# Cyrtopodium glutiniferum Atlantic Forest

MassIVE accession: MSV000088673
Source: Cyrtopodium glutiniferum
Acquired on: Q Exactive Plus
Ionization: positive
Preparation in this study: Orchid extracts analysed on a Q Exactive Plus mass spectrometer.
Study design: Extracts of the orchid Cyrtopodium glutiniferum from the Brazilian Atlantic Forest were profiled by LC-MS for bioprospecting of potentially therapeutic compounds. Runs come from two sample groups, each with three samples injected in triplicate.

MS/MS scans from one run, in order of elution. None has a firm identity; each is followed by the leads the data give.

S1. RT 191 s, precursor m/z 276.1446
strong (>30%): 73.066 [C4H9O+] 101.060 [C5H9O2+ loss of C7H13NO4] 107.050 [C7H7O+ loss of C5H15NO5] 152.071 170.081 [C8H12NO3+ loss of C4H10O3]
medium (5-30%): 55.055 [C4H7+] 81.034 [C5H5O+ loss of C7H17NO5] 87.045 [C4H7O2+ loss of C8H15NO4] 123.045 [C7H7O2+ loss of C5H15NO4] 134.060 [C8H8NO+ loss of C4H14O5] 137.060 [C8H9O2+ loss of C4H13NO4] 138.055 [C7H8NO2+ loss of C5H14O4] 259.109
weak (<5%): 70.066 [C4H8N+] 95.086 [C7H11+ loss of C5H11NO6] 120.081 [C8H10N+ loss of C4H12O6] 235.170 246.179
Which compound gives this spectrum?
Ion formula probably C12H22NO6+.

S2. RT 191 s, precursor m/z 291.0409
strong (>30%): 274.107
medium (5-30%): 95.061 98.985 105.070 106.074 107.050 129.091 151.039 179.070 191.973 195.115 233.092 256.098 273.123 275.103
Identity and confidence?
By mass alone: 107.050 C7H7O+, 105.070 C8H9+, 95.061 C5H7N2+.

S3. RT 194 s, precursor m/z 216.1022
strong (>30%): 107.050 [C7H7O+ loss of C6H7NO] 110.061 [C6H8NO+ loss of C7H6O]
medium (5-30%): 84.082 [C5H10N+ loss of C8H4O2] 108.053 111.064 128.071 [C6H10NO2+ loss of C7H4] 155.071 170.082 173.081
weak (<5%): 81.034 [C5H5O+ loss of C8H9NO] 111.045 [C6H7O2+ loss of C7H7N] 174.113 198.076
Which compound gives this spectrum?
Likely formula C13H13NO2 ([M+H]+, ion C13H14NO2+).

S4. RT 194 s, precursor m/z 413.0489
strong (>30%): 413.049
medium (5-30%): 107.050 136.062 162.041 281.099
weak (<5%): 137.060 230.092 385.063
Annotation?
By mass alone: 136.062 C5H6N5+, 107.050 C7H7O+.

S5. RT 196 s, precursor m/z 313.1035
strong (>30%): 137.024 [C7H5O3+ loss of C6H12N2O4] 159.077 [C6H11N2O3+ loss of C7H6O4]
medium (5-30%): 74.061 [C3H8NO+] 120.066 [C4H10NO3+ loss of C9H7NO4] 138.027 151.039 [C8H7O3+ loss of C5H10N2O4] 166.050 [C8H8NO3+ loss of C5H9NO4] 194.046 [C9H8NO4+ loss of C4H9NO3] 295.094 [C13H15N2O6+ loss of H2O]
weak (<5%): 296.096
Which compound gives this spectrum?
[M+H]+ of C13H16N2O7; a weak lead is CC(O)C(NC(=O)CNC(=O)c1cccc(O)c1O)C(=O)O or something close to it. Likely class: Carboxylic acids and derivatives.
Chance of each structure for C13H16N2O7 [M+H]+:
CC(O)C(NC(=O)CNC(=O)c1cccc(O)c1O)C(=O)O, p=0.35
something else, p=0.65

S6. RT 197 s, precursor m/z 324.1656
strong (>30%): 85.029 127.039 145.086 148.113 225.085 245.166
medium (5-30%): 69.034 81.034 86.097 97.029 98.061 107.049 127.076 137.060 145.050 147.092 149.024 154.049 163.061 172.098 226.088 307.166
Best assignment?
By mass alone: 172.098 C8H14NO3+, 163.061 C6H11O5+, 145.086 C7H13O3+, 127.076 C7H11O2+, 107.049 C7H7O+, 98.061 C5H8NO+, 97.029 C5H5O2+, 86.097 C5H12N+, 85.029 C4H5O2+, 81.034 C5H5O+, 69.034 C4H5O+.

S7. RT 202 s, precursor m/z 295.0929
strong (>30%): 86.097 137.024 [C7H5O3+ loss of C6H10N2O3] 159.077 [C6H11N2O3+ loss of C7H4O3] 295.093 [precursor]
medium (5-30%): 84.045 [C4H6NO+] 88.076 [C4H10NO+] 130.050 [C5H8NO3+ loss of C8H7NO3] 136.076 [C8H10NO+ loss of C5H5NO5] 138.027 160.081 182.082 [C9H12NO3+ loss of C4H3NO3] 184.020
weak (<5%): 81.034 [C5H5O+] 87.100 120.081 [C8H10N+ loss of C5H5NO6] 165.055 [C9H9O3+ loss of C4H6N2O3] 240.082
Which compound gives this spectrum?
Likely formula C13H14N2O6 ([M+H]+, ion C13H15N2O6+).

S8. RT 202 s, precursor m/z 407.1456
strong (>30%): 107.050 [C7H7O+] 139.051 [C6H7N2O2+]
medium (5-30%): 108.053 137.060 [C8H9O2+] 152.071 [C8H10NO2+]
Identity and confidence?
Ion formula probably C19H23N2O8+. Another ion of the same compound would help confirm this.

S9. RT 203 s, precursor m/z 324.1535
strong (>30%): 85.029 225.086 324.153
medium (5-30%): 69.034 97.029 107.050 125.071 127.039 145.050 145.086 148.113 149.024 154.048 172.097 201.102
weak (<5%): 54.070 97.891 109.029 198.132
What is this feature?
By mass alone: 145.050 C6H9O4+, 127.039 C6H7O3+, 125.071 C6H9N2O+, 109.029 C6H5O2+, 107.050 C7H7O+, 97.029 C5H5O2+.

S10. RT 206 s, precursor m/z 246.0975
strong (>30%): 81.034 [C5H5O+ loss of C5H11NO5] 97.029 [C5H5O2+ loss of C5H11NO4] 107.050 [C7H7O+ loss of C3H9NO5] 122.060 [C7H8NO+ loss of C3H8O5] 126.056 [C6H8NO2+ loss of C4H8O4] 127.040 [C6H7O3+ loss of C4H9NO3] 141.066 145.967 168.067 [C8H10NO3+ loss of C2H6O3] 186.022 191.972 200.039
medium (5-30%): 69.034 [C4H5O+ loss of C6H11NO5] 84.045 [C4H6NO+ loss of C6H10O5] 85.029 [C4H5O2+ loss of C6H11NO4] 85.065 [C5H9O+ loss of C5H7NO5] 109.029 [C6H5O2+ loss of C4H11NO4] 112.022 158.028 192.975 228.123 229.134
Best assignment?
Ion formula probably C10H16NO6+.
Chance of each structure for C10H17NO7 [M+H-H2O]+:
CC(=O)NC1C(O)OC(COC(C)=O)C(O)C1O, p=0.10
CC(=O)NC1C(O)OC(CO)C(OC(C)=O)C1O, p=0.04
something else, p=0.86

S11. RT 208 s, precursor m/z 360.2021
strong (>30%): 70.066 [C4H8N+] 130.087 [C6H12NO2+] 198.113 [C10H16NO3+ loss of C7H14O4] 360.203 [precursor]
medium (5-30%): 69.034 [C4H5O+] 69.071 [C5H9+] 81.034 [C5H5O+] 85.029 [C4H5O2+] 86.097 [C5H12N+] 107.049 [C7H7O+] 131.049 [C9H7O+] 145.049 [C6H9O4+] 163.075 181.121 274.129 [C12H20NO6+ loss of C5H10O] 292.140 [C12H22NO7+ loss of C5H8]
weak (<5%): 163.061 [C6H11O5+ loss of C11H19NO2]
Which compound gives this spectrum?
Likely formula C17H29NO7 ([M+H]+, ion C17H30NO7+).

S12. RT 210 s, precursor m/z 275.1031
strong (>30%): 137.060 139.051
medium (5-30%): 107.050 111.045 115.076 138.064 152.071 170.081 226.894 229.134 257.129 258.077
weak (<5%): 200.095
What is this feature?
Ranked ion formulas (unconfirmed): C14H15N2O4+ 0.92. The first would be C14H14N2O4 as [M+H]+. Assuming C14H15N2O4+: assigned ions: 258.077 C14H12NO4+, 170.081 C8H12NO3+, 152.071 C8H10NO2+, 139.051 C6H7N2O2+, 137.060 C8H9O2+, 115.076 C6H11O2+, 111.045 C6H7O2+, 107.050 C7H7O+.

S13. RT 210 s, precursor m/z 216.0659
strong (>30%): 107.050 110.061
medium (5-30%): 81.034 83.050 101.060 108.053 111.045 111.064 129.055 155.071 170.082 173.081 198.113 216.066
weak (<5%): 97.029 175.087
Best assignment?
Ion formula probably C12H10NO3+. Another ion of the same compound would help confirm this.

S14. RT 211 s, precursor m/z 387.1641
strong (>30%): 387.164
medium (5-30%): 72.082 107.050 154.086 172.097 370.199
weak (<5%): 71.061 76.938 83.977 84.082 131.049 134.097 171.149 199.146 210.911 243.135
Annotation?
By mass alone: 172.097 C8H14NO3+, 134.097 C9H12N+, 107.050 C7H7O+, 84.082 C5H10N+, 71.061 C3H7N2+.

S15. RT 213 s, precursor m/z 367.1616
strong (>30%): 147.092 [C9H11N2+] 281.150 [C14H21N2O4+ loss of C2H2N2O2]
medium (5-30%): 107.050 [C7H7O+] 230.081 263.140 [C14H19N2O3+ loss of C2H4N2O3] 282.154 350.137 [C16H20N3O6+ loss of NH3] 367.157
weak (<5%): 85.029 [C4H5O2+]
What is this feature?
Likely formula C16H22N4O6 ([M+H]+, ion C16H23N4O6+).

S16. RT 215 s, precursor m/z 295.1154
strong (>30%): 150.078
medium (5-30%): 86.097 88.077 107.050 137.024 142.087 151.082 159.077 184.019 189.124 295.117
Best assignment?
Ranked ion formulas (unconfirmed): C11H15N6O4+ 0.40. By mass alone: 159.077 C6H11N2O3+, 150.078 C6H8N5+, 142.087 C7H12NO2+, 107.050 C7H7O+, 88.077 C4H10NO+, 86.097 C5H12N+.

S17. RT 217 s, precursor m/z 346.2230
strong (>30%): 107.050 [C7H7O+] 146.118 [C7H16NO2+] 346.223 [precursor]
medium (5-30%): 81.071 [C6H9+] 84.081 [C5H10N+] 102.092 [C5H12NO+] 106.087 [C4H12NO2+] 108.053 123.117 [C9H15+] 124.121 145.050 [C6H9O4+] 147.122 329.112
What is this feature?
Ion formula probably C17H32NO6+. The call may need more than this one scan.
Chance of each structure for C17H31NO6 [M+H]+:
CC1(C)CC(O)CC(C)(C)N1CCOC(=O)CCC(=O)OCCO (in silico), p=0.10
COC(=O)CC(OCCN1C(C)(C)CC(O)CC1(C)C)C(=O)OC, p=0.08
something else, p=0.82

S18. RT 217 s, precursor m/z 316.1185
strong (>30%): 107.050 [C7H7O+] 210.077 [C10H12NO4+ loss of C7H6O]
medium (5-30%): 70.066 [C4H8N+] 86.097 [C5H12N+] 95.061 138.103 150.055 [C8H8NO2+ loss of C9H10O3] 192.066 [C10H10NO3+ loss of C7H8O2] 211.080 316.117 [precursor]
weak (<5%): 108.053 229.155
Best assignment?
Likely formula C17H17NO5 ([M+H]+, ion C17H18NO5+).

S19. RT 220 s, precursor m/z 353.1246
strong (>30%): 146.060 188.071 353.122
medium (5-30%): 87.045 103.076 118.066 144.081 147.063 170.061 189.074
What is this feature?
Ranked ion formulas (unconfirmed): C18H17N4O4+ 0.09. By mass alone: 146.060 C9H8NO+, 144.081 C10H10N+, 118.066 C8H8N+, 103.076 C5H11O2+, 87.045 C4H7O2+.

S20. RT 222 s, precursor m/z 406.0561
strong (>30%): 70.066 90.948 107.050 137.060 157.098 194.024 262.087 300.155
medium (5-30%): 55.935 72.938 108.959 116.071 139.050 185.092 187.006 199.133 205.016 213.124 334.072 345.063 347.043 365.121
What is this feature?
Ranked ion formulas (unconfirmed): C13H16N3O10S+ 0.12. By mass alone: 157.098 C7H13N2O2+, 137.060 C8H9O2+, 116.071 C5H10NO2+, 107.050 C7H7O+.

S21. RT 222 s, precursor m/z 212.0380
strong (>30%): 98.061 [C5H8NO+ loss of C4H2O2S] 165.025 [C8H7NOS+•] 194.028 [C9H8NO2S+ loss of H2O] 212.038 [precursor]
medium (5-30%): 79.055 [C6H7+ loss of C3H3NO3S] 80.050 [C5H6N+ loss of C4H4O3S] 81.034 [C5H5O+ loss of C4H5NO2S] 88.076 91.055 [C7H7+ loss of C2H3NO3S] 107.050 [C7H7O+ loss of C2H3NO2S] 111.045 [C6H7O2+ loss of C3H3NOS] 123.045 [C7H7O2+ loss of C2H3NOS] 125.060 [C7H9O2+ loss of C2HNOS] 138.038 [C7H8NS+ loss of C2H2O3] 151.076 152.071 [C8H10NO2+ loss of COS] 166.033 [C8H8NOS+ loss of CH2O2] 166.087 177.104 185.071 194.082 195.031
What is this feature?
Ion formula probably C9H10NO3S+. The call may need more than this one scan.

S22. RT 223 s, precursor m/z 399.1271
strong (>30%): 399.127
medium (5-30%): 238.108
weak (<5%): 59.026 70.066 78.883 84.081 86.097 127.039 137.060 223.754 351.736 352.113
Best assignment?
By mass alone: 127.039 C6H7O3+, 84.081 C5H10N+, 70.066 C4H8N+.
